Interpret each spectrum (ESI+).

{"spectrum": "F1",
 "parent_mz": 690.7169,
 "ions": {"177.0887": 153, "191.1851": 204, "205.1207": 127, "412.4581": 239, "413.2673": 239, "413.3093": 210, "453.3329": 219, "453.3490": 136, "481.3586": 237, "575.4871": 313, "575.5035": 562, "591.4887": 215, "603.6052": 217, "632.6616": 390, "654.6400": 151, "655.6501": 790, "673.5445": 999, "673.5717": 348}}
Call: No confident formula. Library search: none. Eluted at 566 s.

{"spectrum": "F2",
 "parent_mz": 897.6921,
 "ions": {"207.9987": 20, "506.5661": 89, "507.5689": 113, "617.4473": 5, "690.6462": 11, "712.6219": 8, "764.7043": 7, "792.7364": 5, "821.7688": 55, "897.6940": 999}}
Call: Composition C57H94NaO6+; not identified further. Another ion of the same compound would help confirm this. Eluted at 582 s.

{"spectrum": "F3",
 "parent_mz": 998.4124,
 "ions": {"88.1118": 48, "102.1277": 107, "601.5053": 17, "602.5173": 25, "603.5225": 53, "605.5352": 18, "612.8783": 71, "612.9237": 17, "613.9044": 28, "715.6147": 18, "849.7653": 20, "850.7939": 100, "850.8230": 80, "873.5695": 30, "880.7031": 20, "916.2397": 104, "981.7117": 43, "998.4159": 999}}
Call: Low-mass fragments fit 102.1277 C6H16N+, 88.1118 C5H14N+. No confident formula. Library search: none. Eluted at 628 s.

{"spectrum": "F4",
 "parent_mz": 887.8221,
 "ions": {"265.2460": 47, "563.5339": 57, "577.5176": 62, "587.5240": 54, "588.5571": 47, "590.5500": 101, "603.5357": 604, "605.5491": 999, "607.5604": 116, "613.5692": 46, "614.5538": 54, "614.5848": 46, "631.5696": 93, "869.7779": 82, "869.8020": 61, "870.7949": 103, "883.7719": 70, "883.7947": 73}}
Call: Ion formula probably C57H108NO5+. Eluted at 649 s.

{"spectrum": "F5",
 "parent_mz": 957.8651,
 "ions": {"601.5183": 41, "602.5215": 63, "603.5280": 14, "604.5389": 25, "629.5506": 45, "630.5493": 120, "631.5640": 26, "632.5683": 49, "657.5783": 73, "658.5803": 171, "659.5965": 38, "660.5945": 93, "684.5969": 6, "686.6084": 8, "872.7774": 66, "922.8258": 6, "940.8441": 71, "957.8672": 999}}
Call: Ion formula probably C61H114NO6+. What was isolated is the M+1 isotope of that ion. (p = 0.82). Eluted at 651 s.

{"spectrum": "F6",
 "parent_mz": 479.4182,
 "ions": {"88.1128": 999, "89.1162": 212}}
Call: [M+NH4]+ of C29H51NO3; a weak lead is CC(C)CCNC(=O)CCC(C)C1CCC2C3C(O)CC4CC(O)CCC4(C)C3CCC12C or something close to it. Likely class: Steroids and steroid derivatives. (p = 0.64). Eluted at 716 s.
Peaks:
- 88.1128 C5H14N+
Possible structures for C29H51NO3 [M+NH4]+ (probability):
- 0.35 CC(C)CCNC(=O)CCC(C)C1CCC2C3C(O)CC4CC(O)CCC4(C)C3CCC12C
- 0.65 other

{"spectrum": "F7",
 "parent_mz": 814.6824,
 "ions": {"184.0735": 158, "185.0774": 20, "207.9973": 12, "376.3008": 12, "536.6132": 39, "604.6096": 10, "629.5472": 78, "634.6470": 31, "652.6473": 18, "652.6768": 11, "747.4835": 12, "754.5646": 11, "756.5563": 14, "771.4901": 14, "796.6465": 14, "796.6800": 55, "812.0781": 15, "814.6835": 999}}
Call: Probably SM 42:2;O2, C47H93N2O6P, as [M+H]+. What was isolated is the M+1 isotope of that ion. (p = 0.72). Eluted at 744 s.

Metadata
Sample origin: Mus musculus
Sample metadata: material: dorsal root ganglia; time: 16 weeks of age; strain: C57BL/6; treatment: high-fat diet plus streptozotocin
Data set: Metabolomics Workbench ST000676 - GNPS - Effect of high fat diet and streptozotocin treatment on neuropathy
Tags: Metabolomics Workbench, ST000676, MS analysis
